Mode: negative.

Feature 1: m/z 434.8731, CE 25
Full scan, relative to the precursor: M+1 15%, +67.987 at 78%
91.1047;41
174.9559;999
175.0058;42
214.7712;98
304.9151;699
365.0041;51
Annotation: Reads as inorganic or metal-containing ion. This scan alone may not settle the call. Estimated probability 0.78. Retention time: 0.5 min.

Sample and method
Source: Homo sapiens
Mass spectrometer: ABI Sciex 6600 TripleTOF
Run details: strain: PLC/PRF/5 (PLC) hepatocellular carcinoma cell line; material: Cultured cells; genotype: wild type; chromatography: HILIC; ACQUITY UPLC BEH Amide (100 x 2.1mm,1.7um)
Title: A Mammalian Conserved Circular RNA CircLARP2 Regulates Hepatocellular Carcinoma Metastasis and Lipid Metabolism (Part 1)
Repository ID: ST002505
